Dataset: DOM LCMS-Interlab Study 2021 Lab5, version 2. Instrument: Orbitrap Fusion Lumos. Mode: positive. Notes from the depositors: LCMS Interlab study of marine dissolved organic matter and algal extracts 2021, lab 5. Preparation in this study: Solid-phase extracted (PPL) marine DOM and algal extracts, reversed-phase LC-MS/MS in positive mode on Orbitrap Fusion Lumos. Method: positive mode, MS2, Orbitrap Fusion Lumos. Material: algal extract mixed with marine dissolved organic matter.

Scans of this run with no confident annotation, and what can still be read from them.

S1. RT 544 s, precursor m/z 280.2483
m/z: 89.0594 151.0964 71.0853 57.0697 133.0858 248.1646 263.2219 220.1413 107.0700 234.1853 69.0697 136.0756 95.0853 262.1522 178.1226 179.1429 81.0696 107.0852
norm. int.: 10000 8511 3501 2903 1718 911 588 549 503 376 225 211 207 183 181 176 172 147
ann: - [C6H15O4+] [C5H11+] [C4H9+] - - [C14H31O4+ (loss of NH3)] - [C4H11O3+] - - - - - - - - -
ID: Tentatively 2-[2-(2-octoxyethoxy)ethoxy]ethanol, CCCCCCCCOCCOCCOCCO (C14H30O4, [M+NH4]+).
Structure candidates for C14H30O4 [M+NH4]+, most likely first: 2-[2-(2-octoxyethoxy)ethoxy]ethanol, CCCCCCCCOCCOCCOCCO, p=0.58; 2-[2-[2-(2-ethylhexoxy)ethoxy]ethoxy]ethanol, CCCCC(CC)COCCOCCOCCO, p=0.03; something else, p=0.39

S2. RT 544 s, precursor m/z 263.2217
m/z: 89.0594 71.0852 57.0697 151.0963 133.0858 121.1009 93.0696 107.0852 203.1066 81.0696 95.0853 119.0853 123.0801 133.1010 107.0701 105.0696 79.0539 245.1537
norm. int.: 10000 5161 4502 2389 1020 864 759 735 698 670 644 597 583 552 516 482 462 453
ann: - [C5H11+] [C4H9+] [C6H15O4+] - [C9H13+] [C7H9+] [C8H11+] - [C6H9+] [C7H11+] [C9H11+] [C8H11O+] [C10H13+] [C4H11O3+] [C8H9+] [C6H7+] -
ID: Tentatively 2-[2-(2-octoxyethoxy)ethoxy]ethanol, CCCCCCCCOCCOCCOCCO or a related isomer (C14H30O4, [M+H]+). Likely class: Organooxygen compounds.
Structure candidates for C14H30O4 [M+H]+, most likely first: 2-[2-(2-octoxyethoxy)ethoxy]ethanol, CCCCCCCCOCCOCCOCCO, p=0.37; something else, p=0.63

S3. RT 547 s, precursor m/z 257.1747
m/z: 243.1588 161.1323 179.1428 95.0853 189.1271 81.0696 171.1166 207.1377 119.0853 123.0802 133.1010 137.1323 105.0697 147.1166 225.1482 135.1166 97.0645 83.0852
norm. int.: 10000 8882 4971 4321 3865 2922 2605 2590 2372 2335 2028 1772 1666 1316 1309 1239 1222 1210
ann: [C13H23O4+ (loss of CH2)] [C12H17+ (loss of C2H8O4)] [C12H19O+ (loss of C2H6O3)] [C7H11+] [C13H17O+ (loss of CH8O3)] [C6H9+] [C13H15+ (loss of CH10O4)] [C13H19O2+ (loss of CH6O2)] [C9H11+] [C8H11O+] [C10H13+] [C10H17+] [C8H9+] [C11H15+] [C13H21O3+ (loss of CH4O)] [C10H15+] [C6H9O+] [C6H11+]
ID: A weak lead: FA 13:2;O2 methyl ester, C14H24O4, [M+H]+.

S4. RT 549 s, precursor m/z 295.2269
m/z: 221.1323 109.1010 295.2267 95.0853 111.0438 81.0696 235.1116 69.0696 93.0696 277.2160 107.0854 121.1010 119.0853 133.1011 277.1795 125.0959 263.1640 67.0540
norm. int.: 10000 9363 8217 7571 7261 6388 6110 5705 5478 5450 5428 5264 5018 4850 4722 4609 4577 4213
ann: - [C8H13+] [precursor] [C7H11+] [C6H7O2+] [C6H9+] - [C5H9+] [C7H9+] [C18H29O2+ (loss of H2O)] [C8H11+] [C9H13+] [C9H11+] [C10H13+] - [C8H13O+] - [C5H7+]
ID: The ion is C18H31O3+.

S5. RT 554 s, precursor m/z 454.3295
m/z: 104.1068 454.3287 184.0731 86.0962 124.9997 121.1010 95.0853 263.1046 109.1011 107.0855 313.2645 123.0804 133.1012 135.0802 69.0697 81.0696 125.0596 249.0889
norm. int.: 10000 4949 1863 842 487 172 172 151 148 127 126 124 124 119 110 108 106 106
ann: [C5H14NO+] [precursor] [C5H15NO4P+] [C5H12N+] [C2H6O4P+] - - - - - - - - - - - - -
ID: Probably LPC O-14:0, C22H48NO6P, as [M+H]+.

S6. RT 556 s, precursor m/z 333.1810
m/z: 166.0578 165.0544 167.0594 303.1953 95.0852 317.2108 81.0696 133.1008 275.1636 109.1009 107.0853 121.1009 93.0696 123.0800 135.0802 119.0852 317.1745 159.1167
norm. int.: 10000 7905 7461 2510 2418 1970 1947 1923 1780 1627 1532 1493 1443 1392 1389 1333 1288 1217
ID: Reads as calcium adduct ion (CaC12H29N4O4+).

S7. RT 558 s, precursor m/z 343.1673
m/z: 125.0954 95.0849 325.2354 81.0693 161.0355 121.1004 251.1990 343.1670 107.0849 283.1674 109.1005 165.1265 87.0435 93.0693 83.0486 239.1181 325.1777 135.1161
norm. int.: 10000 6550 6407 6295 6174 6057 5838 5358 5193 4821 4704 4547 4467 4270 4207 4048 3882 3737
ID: By mass alone: 135.1161 C10H15+, 125.0954 C8H13O+, 121.1004 C9H13+, 109.1005 C8H13+, 107.0849 C8H11+, 95.0849 C7H11+, 93.0693 C7H9+, 87.0435 C4H7O2+, 83.0486 C5H7O+, 81.0693 C6H9+.

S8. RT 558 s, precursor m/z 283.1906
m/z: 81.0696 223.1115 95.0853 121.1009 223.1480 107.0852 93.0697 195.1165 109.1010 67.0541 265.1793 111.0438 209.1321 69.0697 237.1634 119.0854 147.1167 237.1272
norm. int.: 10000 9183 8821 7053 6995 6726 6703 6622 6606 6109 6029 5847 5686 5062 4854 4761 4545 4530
ann: [C6H9+] - [C7H11+] [C9H13+] - [C8H11+] [C7H9+] [C15H15+ (loss of CH12O4)] [C8H13+] [C5H7+] [C16H25O3+ (loss of H2O)] [C6H7O2+] - [C5H9+] - [C9H11+] [C11H15+] -
ID: Tentative composition C16H27O4+.

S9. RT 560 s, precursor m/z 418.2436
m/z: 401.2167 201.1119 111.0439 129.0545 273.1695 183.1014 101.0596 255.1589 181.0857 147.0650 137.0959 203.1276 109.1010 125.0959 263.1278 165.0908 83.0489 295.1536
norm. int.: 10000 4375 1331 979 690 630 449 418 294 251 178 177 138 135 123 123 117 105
ann: [C20H33O8+ (loss of NH3)] [C10H17O4+] [C6H7O2+] [C6H9O3+] [C14H25O5+] [C10H15O3+] [C5H9O2+] [C14H23O4+] - - - - - - - - - -
ID: [M+NH4]+ of C20H32O8, probably (AA-BD)2 cylic, O=C1CCCCC(=O)OCCCCOC(=O)CCCCC(=O)OCCCCO1.
Structure candidates for C20H32O8 [M+NH4]+, most likely first: (AA-BD)2 cylic, O=C1CCCCC(=O)OCCCCOC(=O)CCCCC(=O)OCCCCO1, p=0.70; something else, p=0.30

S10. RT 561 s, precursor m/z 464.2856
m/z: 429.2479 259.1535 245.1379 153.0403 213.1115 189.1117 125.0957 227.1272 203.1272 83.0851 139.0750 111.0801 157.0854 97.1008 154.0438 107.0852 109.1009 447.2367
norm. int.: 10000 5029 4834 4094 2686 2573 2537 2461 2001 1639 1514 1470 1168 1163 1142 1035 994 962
ann: [C22H37O8+ (loss of H2O + NH3)] [C13H23O5+] [C12H21O5+] - [C11H17O4+] [C9H17O4+] [C8H13O+] [C12H19O4+] [C10H19O4+] [C6H11+] [C8H11O2+] [C7H11O+] [C8H13O3+] [C7H13+] - [C8H11+] [C8H13+] -
ID: Tentative composition C22H42NO9+.

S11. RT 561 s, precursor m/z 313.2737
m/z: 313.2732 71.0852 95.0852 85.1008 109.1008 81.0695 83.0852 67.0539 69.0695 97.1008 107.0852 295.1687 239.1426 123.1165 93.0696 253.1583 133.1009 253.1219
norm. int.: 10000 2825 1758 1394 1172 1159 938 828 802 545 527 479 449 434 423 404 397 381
ann: [precursor] [C5H11+] [C7H11+] [C6H13+] [C8H13+] [C6H9+] [C6H11+] [C5H7+] [C5H9+] [C7H13+] [C8H11+] - - [C9H15+] [C7H9+] - [C10H13+] -
ID: A weak lead: MG 16:0, C19H38O4, [M+H-H2O]+.

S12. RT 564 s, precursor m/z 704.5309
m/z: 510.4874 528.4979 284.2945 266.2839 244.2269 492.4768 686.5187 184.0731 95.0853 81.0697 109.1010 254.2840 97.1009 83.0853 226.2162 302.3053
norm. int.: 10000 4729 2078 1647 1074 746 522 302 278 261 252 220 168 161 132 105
ann: [C32H64NO3+] [C32H66NO4+] [C18H38NO+] [C18H36N+] [C14H30NO2+] [C32H62NO2+] [C38H72NO9+ (loss of H2O)] - - - - - - - - -
ID: Tentatively Alpha-Galactouronosylceramide II, CCCCCCCCCCCCCCCC(O)C(COC1OC(C(=O)O)C(O)C(O)C1O)NC(=O)C(O)CCCCCCCCCCCC or a related isomer (C38H73NO10, [M+H]+).
Structure candidates for C38H73NO10 [M+H]+, most likely first: Alpha-Galactouronosylceramide II, CCCCCCCCCCCCCCCC(O)C(COC1OC(C(=O)O)C(O)C(O)C1O)NC(=O)C(O)CCCCCCCCCCCC, p=0.69; something else, p=0.31

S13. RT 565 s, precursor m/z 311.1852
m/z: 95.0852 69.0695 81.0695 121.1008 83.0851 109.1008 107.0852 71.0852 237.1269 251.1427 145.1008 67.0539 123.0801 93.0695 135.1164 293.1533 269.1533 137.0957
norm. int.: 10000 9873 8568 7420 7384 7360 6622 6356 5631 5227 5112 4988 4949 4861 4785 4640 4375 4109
ann: [C7H11+] [C5H9+] [C6H9+] [C9H13+] [C6H11+] [C8H13+] [C8H11+] [C5H11+] - - [C11H13+] [C5H7+] [C8H11O+] [C7H9+] [C10H15+] - - [C9H13O+]
ID: Tentative composition C17H27O5+.

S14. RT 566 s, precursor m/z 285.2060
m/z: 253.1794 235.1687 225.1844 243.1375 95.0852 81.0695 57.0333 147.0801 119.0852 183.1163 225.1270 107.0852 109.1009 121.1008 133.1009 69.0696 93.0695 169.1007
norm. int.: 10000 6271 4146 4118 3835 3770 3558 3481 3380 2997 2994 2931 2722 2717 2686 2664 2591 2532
ann: [C15H25O3+ (loss of CH4O)] [C15H23O2+ (loss of CH6O2)] [C14H25O2+ (loss of C2H4O2)] - [C7H11+] [C6H9+] [C3H5O+] [C10H11O+] [C9H11+] [C14H15+] - [C8H11+] [C8H13+] [C9H13+] [C10H13+] [C5H9+] [C7H9+] [C13H13+]
ID: C16H29O4+; most likely C16H28O4 as [M+H]+. No structure assigned.

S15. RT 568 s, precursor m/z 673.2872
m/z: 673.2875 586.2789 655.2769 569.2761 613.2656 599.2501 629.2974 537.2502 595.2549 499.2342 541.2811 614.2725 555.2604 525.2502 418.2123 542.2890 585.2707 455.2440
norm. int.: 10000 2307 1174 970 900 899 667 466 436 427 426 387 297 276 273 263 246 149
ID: Candidate ion formulas, none certain: C39H42N2NaO7+ (score 0.12, explains 100%). Neutral losses: C2H4O2 to 613.2656.

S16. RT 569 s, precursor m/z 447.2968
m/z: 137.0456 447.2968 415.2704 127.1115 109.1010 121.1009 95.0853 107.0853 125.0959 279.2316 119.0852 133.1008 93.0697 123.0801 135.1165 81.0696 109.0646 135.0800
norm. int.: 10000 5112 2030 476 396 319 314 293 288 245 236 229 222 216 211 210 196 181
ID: Candidate ion formulas, none certain: C24H39N4O4+ (score 0.59, explains 97%). If right, neutral C24H38N4O4, [M+H]+. If C24H39N4O4+: main product ions: 415.2704 C23H35N4O3+, 137.0456 C5H5N4O+, 127.1115 C8H15O+. Neutral losses: CH4O to 415.2704.

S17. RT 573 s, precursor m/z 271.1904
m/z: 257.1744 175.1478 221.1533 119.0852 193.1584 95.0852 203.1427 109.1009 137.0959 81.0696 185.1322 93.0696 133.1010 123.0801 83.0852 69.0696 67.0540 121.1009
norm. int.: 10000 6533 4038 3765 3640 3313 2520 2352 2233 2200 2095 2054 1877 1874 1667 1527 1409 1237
ann: [C14H25O4+ (loss of CH2)] [C13H19+ (loss of C2H8O4)] [C14H21O2+ (loss of CH6O2)] [C9H11+] [C13H21O+ (loss of C2H6O3)] [C7H11+] [C14H19O+ (loss of CH8O3)] [C8H13+] [C9H13O+] [C6H9+] [C14H17+ (loss of CH10O4)] [C7H9+] [C10H13+] [C8H11O+] [C6H11+] [C5H9+] [C5H7+] [C9H13+]
ID: A weak lead: FA 14:2;O2 methyl ester, C15H26O4, [M+H]+.

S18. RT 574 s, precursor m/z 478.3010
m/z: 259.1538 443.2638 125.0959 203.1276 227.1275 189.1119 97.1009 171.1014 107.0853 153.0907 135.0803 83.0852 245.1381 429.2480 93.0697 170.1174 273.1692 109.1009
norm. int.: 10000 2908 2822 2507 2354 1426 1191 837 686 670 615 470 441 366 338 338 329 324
ann: [C13H23O5+] [C23H39O8+ (loss of H2O + NH3)] [C8H13O+] [C10H19O4+] [C12H19O4+] [C9H17O4+] [C7H13+] [C9H15O3+] [C8H11+] [C9H13O2+] [C9H11O+] [C6H11+] [C12H21O5+] - - - - -
ID: Tentative composition C23H44NO9+.

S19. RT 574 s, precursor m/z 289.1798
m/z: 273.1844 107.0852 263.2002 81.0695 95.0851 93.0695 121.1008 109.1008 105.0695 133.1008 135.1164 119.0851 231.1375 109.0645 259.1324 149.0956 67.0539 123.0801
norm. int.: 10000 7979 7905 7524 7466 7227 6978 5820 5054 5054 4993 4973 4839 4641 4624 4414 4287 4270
ann: - [C8H11+] - [C6H9+] [C7H11+] [C7H9+] [C9H13+] [C8H13+] [C8H9+] [C10H13+] [C10H15+] [C9H11+] [C15H19O2+ (loss of C3H6O)] [C7H9O+] [C16H19O3+ (loss of C2H6)] [C10H13O+] [C5H7+] [C8H11O+]
ID: The ion is C18H25O3+. May be an in-source fragment.

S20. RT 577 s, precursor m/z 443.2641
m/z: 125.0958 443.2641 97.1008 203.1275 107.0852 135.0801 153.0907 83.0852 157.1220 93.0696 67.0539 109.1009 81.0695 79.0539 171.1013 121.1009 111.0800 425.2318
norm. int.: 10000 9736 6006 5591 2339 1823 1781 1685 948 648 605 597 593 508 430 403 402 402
ann: [C8H13O+] [precursor] [C7H13+] [C10H19O4+] [C8H11+] [C9H11O+] [C9H13O2+] [C6H11+] [C9H17O2+] [C7H9+] [C5H7+] [C8H13+] [C6H9+] [C6H7+] [C9H15O3+] [C9H13+] [C7H11O+] -
ID: C23H39O8+; most likely C23H38O8 as [M+H]+. No structure assigned.

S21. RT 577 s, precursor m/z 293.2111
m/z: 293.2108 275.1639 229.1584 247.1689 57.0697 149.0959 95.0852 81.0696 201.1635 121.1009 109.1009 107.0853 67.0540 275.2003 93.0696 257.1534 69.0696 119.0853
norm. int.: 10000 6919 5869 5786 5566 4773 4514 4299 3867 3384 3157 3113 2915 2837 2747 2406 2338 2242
ann: [precursor] - [C16H21O+ (loss of C2H8O2)] [C16H23O2+ (loss of C2H6O)] [C4H9+] [C10H13O+] [C7H11+] [C6H9+] [C15H21+ (loss of C3H8O3)] [C9H13+] [C8H13+] [C8H11+] [C5H7+] [C18H27O2+ (loss of H2O)] [C7H9+] - [C5H9+] [C9H11+]
ID: The ion is C18H29O3+.

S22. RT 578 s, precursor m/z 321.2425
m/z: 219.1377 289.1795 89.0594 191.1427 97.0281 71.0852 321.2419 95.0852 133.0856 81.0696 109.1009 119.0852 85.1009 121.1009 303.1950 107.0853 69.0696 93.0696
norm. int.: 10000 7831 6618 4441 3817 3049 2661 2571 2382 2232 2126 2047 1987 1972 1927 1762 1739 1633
ann: [C14H19O2+] - - [C13H19O+] [C5H5O2+] [C5H11+] [precursor] [C7H11+] - [C6H9+] [C8H13+] [C9H11+] [C6H13+] [C9H13+] - [C8H11+] [C5H9+] [C7H9+]
ID: C20H33O3+; most likely C20H32O3 as [M+H]+. No structure assigned.

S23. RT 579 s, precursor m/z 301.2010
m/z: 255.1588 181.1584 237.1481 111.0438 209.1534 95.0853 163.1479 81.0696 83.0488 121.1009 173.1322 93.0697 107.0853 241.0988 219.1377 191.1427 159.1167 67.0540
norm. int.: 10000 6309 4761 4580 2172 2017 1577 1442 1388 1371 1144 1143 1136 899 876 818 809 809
ann: [C14H23O4+ (loss of C2H6O)] [C12H21O+] [C14H21O3+ (loss of C2H8O2)] [C6H7O2+] [C13H21O2+ (loss of C3H8O3)] [C7H11+] [C12H19+] [C6H9+] [C5H7O+] [C9H13+] [C13H17+] [C7H9+] [C8H11+] - [C14H19O2+ (loss of C2H10O3)] [C13H19O+] [C12H15+] [C5H7+]
ID: C16H29O5+; most likely C16H28O5 as [M+H]+. No structure assigned.

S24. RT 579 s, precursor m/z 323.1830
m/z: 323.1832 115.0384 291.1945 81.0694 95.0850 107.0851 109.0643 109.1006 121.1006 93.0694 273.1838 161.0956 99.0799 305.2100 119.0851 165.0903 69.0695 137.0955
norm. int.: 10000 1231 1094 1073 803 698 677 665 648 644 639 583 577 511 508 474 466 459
ann: [precursor] [C5H7O3+] - [C6H9+] [C7H11+] [C8H11+] [C7H9O+] [C8H13+] [C9H13+] [C7H9+] - [C11H13O+] [C6H11O+] - [C9H11+] [C10H13O2+] [C5H9+] [C9H13O+]
ID: C16H28NaO5+; most likely C16H28O5 as [M+Na]+. No structure assigned.

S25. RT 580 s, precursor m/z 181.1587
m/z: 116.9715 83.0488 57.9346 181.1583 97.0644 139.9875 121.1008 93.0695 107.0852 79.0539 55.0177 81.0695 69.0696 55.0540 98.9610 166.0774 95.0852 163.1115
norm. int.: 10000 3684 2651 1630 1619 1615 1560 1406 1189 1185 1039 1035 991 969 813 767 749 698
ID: The ion is C12H21O+.
